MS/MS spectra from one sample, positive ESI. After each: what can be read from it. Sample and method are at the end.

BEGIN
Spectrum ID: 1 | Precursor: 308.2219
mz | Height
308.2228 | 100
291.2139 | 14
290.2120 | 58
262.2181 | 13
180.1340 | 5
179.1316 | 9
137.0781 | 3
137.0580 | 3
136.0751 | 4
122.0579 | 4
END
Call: Tentative composition C18H30NO3+. The call may need more than this one scan. Elutes at 253 s.
Assigned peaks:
308.2228 = precursor
290.2120 = C18H28NO2+ (loss of H2O)
136.0751 = C8H10NO+ (loss of C10H20O2)

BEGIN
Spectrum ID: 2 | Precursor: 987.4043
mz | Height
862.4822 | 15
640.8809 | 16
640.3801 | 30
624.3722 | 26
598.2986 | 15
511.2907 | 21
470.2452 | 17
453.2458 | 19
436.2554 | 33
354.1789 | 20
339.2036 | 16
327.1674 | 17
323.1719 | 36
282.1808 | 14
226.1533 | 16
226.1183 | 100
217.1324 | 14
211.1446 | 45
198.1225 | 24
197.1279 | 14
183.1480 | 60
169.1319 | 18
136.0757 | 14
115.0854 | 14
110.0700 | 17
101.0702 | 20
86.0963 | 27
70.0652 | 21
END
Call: Low-mass fragments fit 136.0757 C8H10NO+, 115.0854 C5H11N2O+, 101.0702 C4H9N2O+, 86.0963 C5H12N+, 70.0652 C4H8N+. Commonly read as 86.0963 (leucine or isoleucine immonium), 70.0652 (proline immonium), though other structures fit. Elutes at 303 s.

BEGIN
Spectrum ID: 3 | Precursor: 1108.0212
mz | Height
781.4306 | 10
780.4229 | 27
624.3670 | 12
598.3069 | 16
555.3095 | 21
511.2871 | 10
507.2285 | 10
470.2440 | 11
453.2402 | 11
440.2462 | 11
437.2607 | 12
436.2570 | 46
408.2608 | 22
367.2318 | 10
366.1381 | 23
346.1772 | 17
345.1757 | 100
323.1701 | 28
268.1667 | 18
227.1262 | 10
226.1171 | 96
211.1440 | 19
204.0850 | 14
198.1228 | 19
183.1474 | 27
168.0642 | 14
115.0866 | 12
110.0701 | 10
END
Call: Low-mass fragments fit 115.0866 C5H11N2O+, 110.0701 C5H8N3+. Elutes at 298 s.

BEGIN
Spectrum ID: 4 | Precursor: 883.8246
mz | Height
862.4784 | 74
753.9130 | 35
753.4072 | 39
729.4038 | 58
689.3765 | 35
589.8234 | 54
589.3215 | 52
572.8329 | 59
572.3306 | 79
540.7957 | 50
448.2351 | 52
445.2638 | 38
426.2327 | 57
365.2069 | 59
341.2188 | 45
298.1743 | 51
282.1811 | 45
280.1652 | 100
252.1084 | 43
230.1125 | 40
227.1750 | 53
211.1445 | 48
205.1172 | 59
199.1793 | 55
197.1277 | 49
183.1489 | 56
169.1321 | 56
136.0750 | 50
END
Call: Unknown. Elutes at 230 s.

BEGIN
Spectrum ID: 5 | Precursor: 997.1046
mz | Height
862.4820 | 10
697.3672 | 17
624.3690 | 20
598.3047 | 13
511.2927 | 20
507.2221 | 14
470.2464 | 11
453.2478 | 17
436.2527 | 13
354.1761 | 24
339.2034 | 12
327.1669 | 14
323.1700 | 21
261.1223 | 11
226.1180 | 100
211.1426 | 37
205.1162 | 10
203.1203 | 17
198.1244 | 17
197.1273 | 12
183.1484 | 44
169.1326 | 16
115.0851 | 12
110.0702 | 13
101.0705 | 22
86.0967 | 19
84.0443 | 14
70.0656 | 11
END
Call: Low-mass fragments fit 115.0851 C5H11N2O+, 110.0702 C5H8N3+, 101.0705 C4H9N2O+, 86.0967 C5H12N+, 84.0443 C4H6NO+, 70.0656 C4H8N+. Commonly read as 86.0967 (leucine or isoleucine immonium), though other structures fit. Elutes at 305 s.

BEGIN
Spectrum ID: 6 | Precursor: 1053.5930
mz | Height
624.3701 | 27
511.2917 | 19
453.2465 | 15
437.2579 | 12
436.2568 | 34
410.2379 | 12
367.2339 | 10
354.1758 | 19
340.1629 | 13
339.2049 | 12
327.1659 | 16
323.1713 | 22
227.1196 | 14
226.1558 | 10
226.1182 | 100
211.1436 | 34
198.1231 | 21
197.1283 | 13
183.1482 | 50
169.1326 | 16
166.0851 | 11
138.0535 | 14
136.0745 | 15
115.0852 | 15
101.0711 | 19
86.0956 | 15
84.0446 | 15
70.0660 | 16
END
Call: Low-mass fragments fit 115.0852 C5H11N2O+, 101.0711 C4H9N2O+, 86.0956 C5H12N+, 84.0446 C4H6NO+. Commonly read as 86.0956 (leucine or isoleucine immonium), 84.0446 (glutamate or glutamine fragment), though other structures fit. Elutes at 300 s.

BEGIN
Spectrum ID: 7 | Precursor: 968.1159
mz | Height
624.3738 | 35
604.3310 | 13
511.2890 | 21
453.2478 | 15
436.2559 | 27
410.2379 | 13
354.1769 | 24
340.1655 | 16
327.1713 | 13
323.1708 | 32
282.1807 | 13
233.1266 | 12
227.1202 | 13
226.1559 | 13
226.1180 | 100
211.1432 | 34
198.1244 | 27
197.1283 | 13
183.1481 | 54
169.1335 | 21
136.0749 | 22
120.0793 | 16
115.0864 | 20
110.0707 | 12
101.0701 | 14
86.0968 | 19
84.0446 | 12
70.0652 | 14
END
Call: Low-mass fragments fit 169.1335 C9H17N2O+, 115.0864 C5H11N2O+, 101.0701 C4H9N2O+, 86.0968 C5H12N+, 84.0446 C4H6NO+, 70.0652 C4H8N+. Commonly read as 86.0968 (leucine or isoleucine immonium), though other structures fit. Elutes at 302 s.

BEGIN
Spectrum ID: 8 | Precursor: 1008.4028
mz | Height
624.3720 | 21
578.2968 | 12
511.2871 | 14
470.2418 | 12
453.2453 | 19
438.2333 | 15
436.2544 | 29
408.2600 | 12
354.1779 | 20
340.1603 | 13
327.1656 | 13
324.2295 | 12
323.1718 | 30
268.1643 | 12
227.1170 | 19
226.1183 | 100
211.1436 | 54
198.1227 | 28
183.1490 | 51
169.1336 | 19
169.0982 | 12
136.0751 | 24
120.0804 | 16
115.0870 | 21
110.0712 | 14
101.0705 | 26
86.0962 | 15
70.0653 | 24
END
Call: Low-mass fragments fit 169.1336 C9H17N2O+, 120.0804 C8H10N+, 115.0870 C5H11N2O+, 101.0705 C4H9N2O+, 86.0962 C5H12N+, 70.0653 C4H8N+. Commonly read as 120.0804 (phenylalanine immonium), 86.0962 (leucine or isoleucine immonium), 70.0653 (proline immonium), though other structures fit. Elutes at 304 s.

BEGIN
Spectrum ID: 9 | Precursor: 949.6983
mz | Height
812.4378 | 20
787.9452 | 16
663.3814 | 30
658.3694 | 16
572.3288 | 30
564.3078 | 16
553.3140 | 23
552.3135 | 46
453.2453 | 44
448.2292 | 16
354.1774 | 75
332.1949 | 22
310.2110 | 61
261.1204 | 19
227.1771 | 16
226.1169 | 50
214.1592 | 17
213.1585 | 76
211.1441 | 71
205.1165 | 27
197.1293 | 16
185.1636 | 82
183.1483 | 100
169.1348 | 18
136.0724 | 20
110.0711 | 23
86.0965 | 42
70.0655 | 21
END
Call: Low-mass fragments fit 86.0965 C5H12N+, 70.0655 C4H8N+. Commonly read as 86.0965 (leucine or isoleucine immonium), 70.0655 (proline immonium), though other structures fit. Elutes at 276 s.

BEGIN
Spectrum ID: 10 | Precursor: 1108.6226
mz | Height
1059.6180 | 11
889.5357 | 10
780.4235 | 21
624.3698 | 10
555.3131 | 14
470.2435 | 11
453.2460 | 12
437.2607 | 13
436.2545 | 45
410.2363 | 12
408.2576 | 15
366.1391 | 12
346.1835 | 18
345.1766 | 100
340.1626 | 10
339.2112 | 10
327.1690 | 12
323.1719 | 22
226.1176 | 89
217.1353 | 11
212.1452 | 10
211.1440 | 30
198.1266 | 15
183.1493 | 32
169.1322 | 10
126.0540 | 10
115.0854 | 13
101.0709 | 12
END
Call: Low-mass fragments fit 115.0854 C5H11N2O+, 101.0709 C4H9N2O+. Elutes at 298 s.

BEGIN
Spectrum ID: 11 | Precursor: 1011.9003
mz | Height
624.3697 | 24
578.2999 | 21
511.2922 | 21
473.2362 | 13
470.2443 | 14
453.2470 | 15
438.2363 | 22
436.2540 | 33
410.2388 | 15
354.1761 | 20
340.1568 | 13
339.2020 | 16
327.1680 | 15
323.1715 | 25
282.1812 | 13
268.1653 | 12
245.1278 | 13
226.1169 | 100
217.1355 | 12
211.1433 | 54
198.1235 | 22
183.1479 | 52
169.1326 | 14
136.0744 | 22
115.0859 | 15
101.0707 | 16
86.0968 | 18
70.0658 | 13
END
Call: Low-mass fragments fit 115.0859 C5H11N2O+, 101.0707 C4H9N2O+, 86.0968 C5H12N+, 70.0658 C4H8N+. Commonly read as 86.0968 (leucine or isoleucine immonium), though other structures fit. Elutes at 303 s.

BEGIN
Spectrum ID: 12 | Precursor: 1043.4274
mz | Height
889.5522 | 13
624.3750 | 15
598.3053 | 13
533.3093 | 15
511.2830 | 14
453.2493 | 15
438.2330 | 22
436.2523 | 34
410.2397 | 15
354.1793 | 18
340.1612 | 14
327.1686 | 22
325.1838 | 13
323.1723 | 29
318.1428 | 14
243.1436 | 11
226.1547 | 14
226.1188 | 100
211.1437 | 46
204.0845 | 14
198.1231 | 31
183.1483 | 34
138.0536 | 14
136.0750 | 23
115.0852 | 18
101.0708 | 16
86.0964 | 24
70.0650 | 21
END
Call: Low-mass fragments fit 115.0852 C5H11N2O+, 101.0708 C4H9N2O+, 86.0964 C5H12N+, 70.0650 C4H8N+. Commonly read as 86.0964 (leucine or isoleucine immonium), 70.0650 (proline immonium), though other structures fit. Elutes at 300 s.

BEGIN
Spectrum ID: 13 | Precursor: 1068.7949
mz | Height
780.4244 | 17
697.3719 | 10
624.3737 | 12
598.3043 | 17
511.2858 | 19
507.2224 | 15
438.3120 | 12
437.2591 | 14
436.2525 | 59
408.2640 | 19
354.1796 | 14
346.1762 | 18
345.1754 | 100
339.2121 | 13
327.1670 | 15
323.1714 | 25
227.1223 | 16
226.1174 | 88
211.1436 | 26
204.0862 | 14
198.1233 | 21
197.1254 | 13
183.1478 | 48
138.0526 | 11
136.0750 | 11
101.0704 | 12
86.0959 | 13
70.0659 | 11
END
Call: Low-mass fragments fit 101.0704 C4H9N2O+, 86.0959 C5H12N+, 70.0659 C4H8N+. Elutes at 299 s.

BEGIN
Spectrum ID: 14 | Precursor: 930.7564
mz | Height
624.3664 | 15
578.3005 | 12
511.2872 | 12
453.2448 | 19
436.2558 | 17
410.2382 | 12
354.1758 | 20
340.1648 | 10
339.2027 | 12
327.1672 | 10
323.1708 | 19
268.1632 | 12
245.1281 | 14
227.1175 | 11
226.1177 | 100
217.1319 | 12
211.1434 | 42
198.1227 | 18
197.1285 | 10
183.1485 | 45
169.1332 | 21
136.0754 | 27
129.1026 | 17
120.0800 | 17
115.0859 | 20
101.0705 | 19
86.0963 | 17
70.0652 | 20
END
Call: Low-mass fragments fit 129.1026 C6H13N2O+, 120.0800 C8H10N+, 115.0859 C5H11N2O+, 101.0705 C4H9N2O+, 86.0963 C5H12N+, 70.0652 C4H8N+. Commonly read as 120.0800 (phenylalanine immonium), 86.0963 (leucine or isoleucine immonium), 70.0652 (proline immonium), though other structures fit. Elutes at 302 s.

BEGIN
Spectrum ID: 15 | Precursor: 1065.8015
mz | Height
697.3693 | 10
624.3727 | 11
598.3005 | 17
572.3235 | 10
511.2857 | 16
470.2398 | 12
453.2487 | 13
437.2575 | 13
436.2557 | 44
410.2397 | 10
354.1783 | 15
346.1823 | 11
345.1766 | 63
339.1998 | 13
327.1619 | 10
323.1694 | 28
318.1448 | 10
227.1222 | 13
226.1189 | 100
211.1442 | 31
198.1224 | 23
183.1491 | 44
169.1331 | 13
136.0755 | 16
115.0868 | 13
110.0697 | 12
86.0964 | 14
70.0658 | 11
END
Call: Low-mass fragments fit 136.0755 C8H10NO+, 115.0868 C5H11N2O+, 86.0964 C5H12N+, 70.0658 C4H8N+. Commonly read as 136.0755 (tyrosine immonium), though other structures fit. Elutes at 300 s.

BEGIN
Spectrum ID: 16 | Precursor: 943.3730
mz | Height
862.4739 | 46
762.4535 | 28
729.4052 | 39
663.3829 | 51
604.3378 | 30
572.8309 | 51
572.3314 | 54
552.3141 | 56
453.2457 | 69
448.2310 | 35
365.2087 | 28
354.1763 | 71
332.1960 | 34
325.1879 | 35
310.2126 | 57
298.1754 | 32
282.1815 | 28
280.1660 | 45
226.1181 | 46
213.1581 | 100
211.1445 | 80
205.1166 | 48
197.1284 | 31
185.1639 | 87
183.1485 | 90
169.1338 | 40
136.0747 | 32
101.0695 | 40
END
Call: Low-mass fragments fit 169.1338 C9H17N2O+, 101.0695 C4H9N2O+. Elutes at 276 s.

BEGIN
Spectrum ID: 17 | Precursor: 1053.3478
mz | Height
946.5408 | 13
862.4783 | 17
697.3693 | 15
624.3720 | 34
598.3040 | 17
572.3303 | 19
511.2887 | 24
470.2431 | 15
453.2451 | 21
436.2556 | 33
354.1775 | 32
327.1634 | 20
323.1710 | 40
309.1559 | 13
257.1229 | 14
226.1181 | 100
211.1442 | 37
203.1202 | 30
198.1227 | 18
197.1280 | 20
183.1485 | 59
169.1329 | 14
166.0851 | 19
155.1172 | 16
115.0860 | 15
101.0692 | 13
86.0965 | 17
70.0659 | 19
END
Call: Low-mass fragments fit 115.0860 C5H11N2O+, 86.0965 C5H12N+. Commonly read as 86.0965 (leucine or isoleucine immonium), though other structures fit. Elutes at 304 s.

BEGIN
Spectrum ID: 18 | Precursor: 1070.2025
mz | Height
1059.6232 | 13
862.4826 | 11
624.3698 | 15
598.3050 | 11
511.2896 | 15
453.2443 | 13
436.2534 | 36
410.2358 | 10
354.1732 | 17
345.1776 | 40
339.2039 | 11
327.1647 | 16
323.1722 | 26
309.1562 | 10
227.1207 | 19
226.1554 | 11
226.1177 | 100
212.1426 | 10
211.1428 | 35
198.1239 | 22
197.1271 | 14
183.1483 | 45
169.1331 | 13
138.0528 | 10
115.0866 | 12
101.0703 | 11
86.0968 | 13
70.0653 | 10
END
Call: Low-mass fragments fit 115.0866 C5H11N2O+, 101.0703 C4H9N2O+, 86.0968 C5H12N+, 70.0653 C4H8N+. Elutes at 300 s.

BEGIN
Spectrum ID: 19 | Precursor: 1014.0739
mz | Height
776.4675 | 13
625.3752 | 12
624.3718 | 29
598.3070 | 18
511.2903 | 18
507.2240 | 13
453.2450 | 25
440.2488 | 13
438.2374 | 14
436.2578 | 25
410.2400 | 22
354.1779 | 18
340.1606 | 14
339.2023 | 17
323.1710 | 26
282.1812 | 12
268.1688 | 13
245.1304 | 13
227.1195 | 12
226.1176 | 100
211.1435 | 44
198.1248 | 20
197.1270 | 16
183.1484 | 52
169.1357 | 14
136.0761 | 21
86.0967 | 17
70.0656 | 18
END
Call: Low-mass fragments fit 136.0761 C8H10NO+, 86.0967 C5H12N+, 70.0656 C4H8N+. Commonly read as 136.0761 (tyrosine immonium), 86.0967 (leucine or isoleucine immonium), 70.0656 (proline immonium), though other structures fit. Elutes at 303 s.

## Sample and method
Organism: Homo sapiens
Instrument: maXis
Study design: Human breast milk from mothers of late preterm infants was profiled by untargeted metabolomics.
Preparation in this study: Milk extracted with ethanol; C18 reversed-phase UPLC on a Bruker maXis Impact, positive mode LC-MS/MS.
This injection: method: C18 RP-UPLC, positive mode, Bruker maXis Impact; clinical group: healthy; material: breast milk; extract: ethanol
Accession: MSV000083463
